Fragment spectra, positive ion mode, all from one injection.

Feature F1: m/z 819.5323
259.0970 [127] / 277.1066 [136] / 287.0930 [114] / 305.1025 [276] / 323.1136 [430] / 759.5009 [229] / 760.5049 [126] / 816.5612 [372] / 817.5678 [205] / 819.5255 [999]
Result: Ion C44H76NaO12+, likely [M+Na]+ of C44H76O12; structure open. RT 12.6 min.
Assigned peaks: 819.5255 precursor; 759.5009 C42H72NaO10+ loss of C2H4O2; 287.0930 C16H15O5+

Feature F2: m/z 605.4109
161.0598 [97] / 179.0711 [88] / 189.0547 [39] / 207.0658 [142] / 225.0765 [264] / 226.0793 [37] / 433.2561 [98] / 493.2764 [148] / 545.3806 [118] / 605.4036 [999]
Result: Ion formula probably C33H58NaO8+. RT 12.0 min.
Assigned peaks: 605.4036 precursor; 545.3806 C31H54NaO6+ loss of C2H4O2; 493.2764 C25H42NaO8+; 433.2561 C23H38NaO6+; 225.0765 C11H13O5+; 207.0658 C11H11O4+; 189.0547 C11H9O3+; 179.0711 C10H11O3+; 161.0598 C10H9O2+

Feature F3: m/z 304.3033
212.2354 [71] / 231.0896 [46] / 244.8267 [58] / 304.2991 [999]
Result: Ion formula probably C21H38N+. This scan alone may not settle the call. RT 12.4 min.

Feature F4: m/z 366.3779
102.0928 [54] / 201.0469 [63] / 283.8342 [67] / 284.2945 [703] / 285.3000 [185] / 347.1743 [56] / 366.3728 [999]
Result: [M+H]+ of C24H47NO; probably N-cyclohexyloctadecanamide, CCCCCCCCCCCCCCCCCC(=O)NC1CCCCC1 or a near isomer. RT 12.1 min.
Assigned peaks: 366.3728 precursor; 284.2945 C18H38NO+ loss of C6H10; 102.0928 C5H12NO+
Candidates for C24H47NO [M+H]+, with the chance of each: N-cyclohexyloctadecanamide, CCCCCCCCCCCCCCCCCC(=O)NC1CCCCC1 76%; not listed 24%

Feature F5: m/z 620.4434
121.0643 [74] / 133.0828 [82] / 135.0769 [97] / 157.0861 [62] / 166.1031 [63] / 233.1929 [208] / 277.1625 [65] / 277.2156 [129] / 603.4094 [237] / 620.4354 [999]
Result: Ion formula probably C32H62NO10+. This scan alone may not settle the call. RT 6.9 min.
Assigned peaks: 620.4354 precursor; 603.4094 C32H59O10+ loss of NH3; 277.2156 C18H29O2+; 277.1625 C13H25O6+; 157.0861 C8H13O3+; 121.0643 C8H9O+

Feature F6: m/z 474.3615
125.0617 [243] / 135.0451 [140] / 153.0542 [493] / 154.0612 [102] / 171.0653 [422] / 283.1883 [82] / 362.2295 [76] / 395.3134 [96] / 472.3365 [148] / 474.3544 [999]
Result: Ion formula probably C29H48NO4+. This scan alone may not settle the call. RT 11.3 min.
Assigned peaks: 474.3544 precursor; 395.3134 C24H43O4+ loss of C5H5N; 362.2295 C21H32NO4+; 283.1883 C16H27O4+; 171.0653 C8H11O4+; 153.0542 C8H9O3+; 135.0451 C8H7O2+; 125.0617 C7H9O2+

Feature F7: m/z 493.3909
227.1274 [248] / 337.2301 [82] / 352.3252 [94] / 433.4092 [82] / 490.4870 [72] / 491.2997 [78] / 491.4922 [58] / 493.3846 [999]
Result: Ion formula probably C28H54NaO5+. This scan alone may not settle the call. RT 11.9 min.

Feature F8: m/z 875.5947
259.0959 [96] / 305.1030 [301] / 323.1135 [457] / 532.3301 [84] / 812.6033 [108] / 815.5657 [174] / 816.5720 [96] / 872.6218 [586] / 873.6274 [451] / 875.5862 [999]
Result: Ion formula probably C48H84NaO12+. RT 13.4 min.
Assigned peaks: 875.5862 precursor; 815.5657 C46H80NaO10+ loss of C2H4O2

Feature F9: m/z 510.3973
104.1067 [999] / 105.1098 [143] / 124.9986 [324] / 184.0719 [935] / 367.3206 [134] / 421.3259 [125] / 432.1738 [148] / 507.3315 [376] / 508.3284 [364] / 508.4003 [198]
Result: Probably LPC O-18:0, C26H56NO6P, as [M+H]+. This scan alone may not settle the call. RT 8.1 min.
Assigned peaks: 367.3206 C23H43O3+; 184.0719 C5H15NO4P+; 124.9986 C2H6O4P+; 104.1067 C5H14NO+

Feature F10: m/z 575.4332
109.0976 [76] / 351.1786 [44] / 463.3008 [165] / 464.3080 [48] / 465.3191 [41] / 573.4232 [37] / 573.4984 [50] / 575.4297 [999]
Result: Ion C33H60NaO6+, likely [M+Na]+ of C33H60O6; structure open. RT 13.2 min.
Assigned peaks: 575.4297 precursor; 463.3008 C25H44NaO6+; 351.1786 C17H28NaO6+
Candidates for C33H60O6 [M+Na]+, with the chance of each: tris(2-ethylhexyl) cyclohexane-1,2,4-tricarboxylate, CCCCC(CC)COC(=O)C1CCC(C(=O)OCC(CC)CCCC)C(C(=O)OCC(CC)CCCC)C1 24%; tris(2-ethylhexyl) cyclohexane-1,3,5-tricarboxylate, CCCCC(CC)COC(=O)C1CC(C(=O)OCC(CC)CCCC)CC(C(=O)OCC(CC)CCCC)C1 10%; tris(2-ethylhexyl) cyclohexane-1,2,3-tricarboxylate, CCCCC(CC)COC(=O)C1CCCC(C(=O)OCC(CC)CCCC)C1C(=O)OCC(CC)CCCC 4%; tris(6-methylheptyl) cyclohexane-1,2,4-tricarboxylate, CC(C)CCCCCOC(=O)C1CCC(C(=O)OCCCCCC(C)C)C(C(=O)OCCCCCC(C)C)C1 3%; not listed 59%

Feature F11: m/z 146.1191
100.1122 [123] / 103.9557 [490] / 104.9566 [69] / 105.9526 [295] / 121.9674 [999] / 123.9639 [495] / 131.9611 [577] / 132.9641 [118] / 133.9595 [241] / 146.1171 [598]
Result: Reads as inorganic or metal-containing ion. RT 12.3 min.

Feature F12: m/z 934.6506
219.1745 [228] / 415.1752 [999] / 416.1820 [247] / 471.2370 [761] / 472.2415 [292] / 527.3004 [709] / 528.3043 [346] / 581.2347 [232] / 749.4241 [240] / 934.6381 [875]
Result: Ion C56H88NO10+, likely [M+NH4]+ of C56H84O10; structure open. Another ion of the same compound would help confirm this. RT 11.9 min.
Assigned peaks: 934.6381 precursor; 749.4241 C44H61O10+; 581.2347 C32H37O10+; 527.3004 C31H43O7+; 415.1752 C23H27O7+; 219.1745 C15H23O+

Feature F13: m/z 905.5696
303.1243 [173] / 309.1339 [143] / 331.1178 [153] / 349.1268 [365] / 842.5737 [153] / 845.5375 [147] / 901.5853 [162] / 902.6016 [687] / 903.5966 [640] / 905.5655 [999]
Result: Ion formula probably C55H75N4O7+. The selected precursor is its M+2 isotope peak. RT 12.4 min.

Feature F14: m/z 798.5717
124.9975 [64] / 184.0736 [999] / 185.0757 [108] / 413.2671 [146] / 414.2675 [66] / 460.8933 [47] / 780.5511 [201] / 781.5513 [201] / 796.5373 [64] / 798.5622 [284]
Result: Probably PC 36:4;O, C44H80NO9P, as [M+H]+. RT 11.5 min.
Assigned peaks: 798.5622 precursor; 780.5511 C44H79NO8P+ loss of H2O

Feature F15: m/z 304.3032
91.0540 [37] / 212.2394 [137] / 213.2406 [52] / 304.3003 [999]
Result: Ion formula probably C21H38N+. RT 12.9 min.
Assigned peaks: 304.3003 precursor; 212.2394 C14H30N+ loss of C7H8; 91.0540 C7H7+

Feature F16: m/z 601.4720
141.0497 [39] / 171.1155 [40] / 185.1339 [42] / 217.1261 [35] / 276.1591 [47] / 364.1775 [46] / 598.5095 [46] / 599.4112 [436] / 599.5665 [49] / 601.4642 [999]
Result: Ion formula probably C32H66NaO8+. Another ion of the same compound would help confirm this. RT 11.6 min.

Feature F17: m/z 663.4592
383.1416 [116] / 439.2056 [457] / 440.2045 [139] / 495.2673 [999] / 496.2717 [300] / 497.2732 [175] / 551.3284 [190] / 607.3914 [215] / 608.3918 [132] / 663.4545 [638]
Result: [M+H]+ of C42H63O4P, probably Tris(2,4-di-tert-butylphenyl)phosphate, CC(C)(C)c1ccc(OP(=O)(Oc2ccc(C(C)(C)C)cc2C(C)(C)C)Oc2ccc(C(C)(C)C)cc2C(C)(C)C)c(C(C)(C)C)c1. Class: Organic phosphoric acids and derivatives. RT 14.0 min.
Assigned peaks: 663.4545 precursor; 607.3914 C38H56O4P+ loss of C4H8; 551.3284 C34H48O4P+; 495.2673 C30H40O4P+; 439.2056 C26H32O4P+; 383.1416 C22H24O4P+
Candidates for C42H63O4P [M+H]+, with the chance of each: Tris(2,4-di-tert-butylphenyl)phosphate, CC(C)(C)c1ccc(OP(=O)(Oc2ccc(C(C)(C)C)cc2C(C)(C)C)Oc2ccc(C(C)(C)C)cc2C(C)(C)C)c(C(C)(C)C)c1 82%; not listed 18%

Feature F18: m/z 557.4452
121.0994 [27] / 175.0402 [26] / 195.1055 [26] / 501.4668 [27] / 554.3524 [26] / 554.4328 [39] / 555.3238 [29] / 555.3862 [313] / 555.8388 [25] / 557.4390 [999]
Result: Ion formula probably C30H62NaO7+. Another ion of the same compound would help confirm this. RT 11.6 min.

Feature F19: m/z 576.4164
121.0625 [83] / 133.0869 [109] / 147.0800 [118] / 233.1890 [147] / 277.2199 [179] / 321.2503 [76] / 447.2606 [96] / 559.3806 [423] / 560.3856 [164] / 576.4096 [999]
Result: Composition C30H58NO9+; not identified further. This scan alone may not settle the call. RT 6.9 min.
Assigned peaks: 576.4096 precursor; 559.3806 C30H55O9+ loss of NH3; 447.2606 C22H39O9+; 233.1890 C16H25O+; 147.0800 C10H11O+; 133.0869 C6H13O3+

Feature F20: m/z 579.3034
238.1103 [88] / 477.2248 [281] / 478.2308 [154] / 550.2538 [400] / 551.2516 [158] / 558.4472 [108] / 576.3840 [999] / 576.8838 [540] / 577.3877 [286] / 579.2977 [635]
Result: Ion formula probably C35H39N4O4+. This scan alone may not settle the call. Some main peaks are unassigned, so the spectrum may be mixed. RT 11.1 min.

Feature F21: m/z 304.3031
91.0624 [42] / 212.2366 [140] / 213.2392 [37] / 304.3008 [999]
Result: Ion formula probably C21H38N+. This scan alone may not settle the call. RT 13.9 min.
Assigned peaks: 304.3008 precursor; 212.2366 C14H30N+ loss of C7H8

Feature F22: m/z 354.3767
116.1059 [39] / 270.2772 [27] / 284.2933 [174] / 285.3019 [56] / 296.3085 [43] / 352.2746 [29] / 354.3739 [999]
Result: Ion formula probably C23H48NO+. RT 11.9 min.
Assigned peaks: 354.3739 precursor; 284.2933 C18H38NO+ loss of C5H10; 270.2772 C17H36NO+ loss of C6H12; 116.1059 C6H14NO+
Candidates for C23H47NO [M+H]+, with the chance of each: amylamine-C18:0, CCCCCCCCCCCCCCCCCC(=O)NCCCCC 12%; N-(3-methylbutyl)octadecanamide, CCCCCCCCCCCCCCCCCC(=O)NCCC(C)C 3%; not listed 85%

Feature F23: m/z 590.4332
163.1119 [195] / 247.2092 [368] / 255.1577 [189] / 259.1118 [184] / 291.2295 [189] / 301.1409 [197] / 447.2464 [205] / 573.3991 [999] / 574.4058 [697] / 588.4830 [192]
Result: [M+NH4]+ of C31H56O9; best candidate, uncertain: CCCCCCCCCc1ccc(OCCOCCOCCOCCOCCOCCOCCOCCO)cc1. This scan alone may not settle the call. RT 7.7 min.
Assigned peaks: 573.3991 C31H57O9+ loss of NH3; 301.1409 C18H21O4+; 291.2295 C19H31O2+; 259.1118 C19H15O+; 255.1577 C14H23O4+; 163.1119 C11H15O+
Candidates for C31H56O9 [M+NH4]+, with the chance of each: CCCCCCCCCc1ccc(OCCOCCOCCOCCOCCOCCOCCOCCO)cc1 53%; not listed 47%

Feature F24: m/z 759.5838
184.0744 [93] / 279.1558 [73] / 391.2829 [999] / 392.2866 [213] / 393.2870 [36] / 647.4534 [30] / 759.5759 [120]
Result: Ion formula probably C44H80NaO8+. RT 11.4 min.
Assigned peaks: 759.5759 precursor; 279.1558 C14H24NaO4+

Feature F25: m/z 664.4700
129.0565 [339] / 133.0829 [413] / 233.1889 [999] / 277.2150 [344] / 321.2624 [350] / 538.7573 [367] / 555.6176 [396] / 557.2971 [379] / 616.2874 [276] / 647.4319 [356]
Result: Ion C34H66NO11+, likely [M+NH4]+ of C34H62O11; structure open. This scan alone may not settle the call. RT 6.8 min.
Assigned peaks: 647.4319 C34H63O11+ loss of NH3; 321.2624 C17H37O5+; 277.2150 C18H29O2+; 233.1889 C16H25O+; 129.0565 C6H9O3+
Candidates for C34H62O11 [M+NH4]+, with the chance of each: Oxtoxynol-10, CC(C)(C)CC(C)(C)c1ccc(OCCOCCOCCOCCOCCOCCOCCOCCOCCOCCO)cc1 42%; CCCCCCCCc1ccc(OCCOCCOCCOCCOCCOCCOCCOCCOCCOCCO)cc1 7%; CCCCCC(C)(C)c1ccc(OCCOCCOCCOCCOCCOCCOCCOCCOCCOCCO)cc1 3%; not listed 48%

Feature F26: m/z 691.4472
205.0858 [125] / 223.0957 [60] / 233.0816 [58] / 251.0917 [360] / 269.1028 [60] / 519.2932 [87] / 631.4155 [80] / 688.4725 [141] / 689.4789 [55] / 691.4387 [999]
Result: Ion formula probably C37H64NaO10+. RT 11.9 min.
Assigned peaks: 691.4387 precursor; 631.4155 C35H60NaO8+ loss of C2H4O2; 519.2932 C27H44NaO8+; 233.0816 C13H13O4+

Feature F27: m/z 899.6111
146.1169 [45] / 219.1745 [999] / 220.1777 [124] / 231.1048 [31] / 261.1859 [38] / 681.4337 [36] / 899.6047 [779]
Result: Ion formula probably C56H83O9+. RT 11.9 min.
Assigned peaks: 899.6047 precursor; 219.1745 C15H23O+
Candidates for C56H84O10 [M+H-H2O]+, with the chance of each: CC(C)(C)c1cc(CCC(=O)OCC(CO)(COC(=O)CCc2cc(C(C)(C)C)c(O)c(C(C)(C)C)c2)COC(=O)CCc2cc(C(C)(C)C)c(O)c(C(C)(C)C)c2)cc(C(C)(C)C)c1O 32%; not listed 68%

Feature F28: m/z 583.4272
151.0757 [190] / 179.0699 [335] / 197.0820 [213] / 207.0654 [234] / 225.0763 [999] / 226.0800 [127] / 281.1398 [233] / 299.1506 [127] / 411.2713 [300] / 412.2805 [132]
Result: Ion formula probably C33H59O8+. Another ion of the same compound would help confirm this. RT 12.0 min.
Assigned peaks: 411.2713 C23H39O6+; 299.1506 C15H23O6+; 281.1398 C15H21O5+; 225.0763 C11H13O5+; 207.0654 C11H11O4+; 197.0820 C10H13O4+; 179.0699 C10H11O3+; 151.0757 C9H11O2+

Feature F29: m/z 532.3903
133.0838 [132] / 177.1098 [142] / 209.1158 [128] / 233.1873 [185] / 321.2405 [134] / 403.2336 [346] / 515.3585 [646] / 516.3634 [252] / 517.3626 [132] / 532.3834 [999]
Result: [M+NH4]+ of C28H50O8, probably CC(C)(C)CC(C)(C)c1ccc(OCCOCCOCCOCCOCCOCCOCCO)cc1. Class: Benzene and substituted derivatives. RT 6.9 min.
Assigned peaks: 532.3834 precursor; 515.3585 C28H51O8+ loss of NH3; 403.2336 C20H35O8+ from *c1ccc(OCCOCCOCCOCCOCCOCCOCCO)cc1; 209.1158 C12H17O3+
Candidates for C28H50O8 [M+NH4]+, with the chance of each: CC(C)(C)CC(C)(C)c1ccc(OCCOCCOCCOCCOCCOCCOCCO)cc1 72%; CCCCCC(C)(C)c1ccc(OCCOCCOCCOCCOCCOCCOCCO)cc1 4%; not listed 24%

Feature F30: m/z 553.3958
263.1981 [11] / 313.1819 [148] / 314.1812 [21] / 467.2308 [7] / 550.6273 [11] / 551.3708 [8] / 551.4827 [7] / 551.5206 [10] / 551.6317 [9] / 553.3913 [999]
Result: Ion formula probably C30H58NaO5S+. Another ion of the same compound would help confirm this. RT 12.7 min.

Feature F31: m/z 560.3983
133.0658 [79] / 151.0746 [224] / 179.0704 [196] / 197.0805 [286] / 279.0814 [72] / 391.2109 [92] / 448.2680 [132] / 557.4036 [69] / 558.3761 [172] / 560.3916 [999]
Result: Ion formula probably C31H55NNaO6+. This scan alone may not settle the call. RT 11.1 min.
Assigned peaks: 560.3916 precursor; 448.2680 C23H39NNaO6+; 391.2109 C20H32NaO6+; 179.0704 C10H11O3+; 133.0658 C9H9O+

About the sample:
Source: Cyanobacteria
Instrument: maXis
Preparation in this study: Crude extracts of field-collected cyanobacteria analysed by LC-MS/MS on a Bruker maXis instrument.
Method: maXis LC-MS/MS
Material: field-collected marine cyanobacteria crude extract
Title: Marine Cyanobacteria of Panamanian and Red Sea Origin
Keywords: cyanobacteria
Accession: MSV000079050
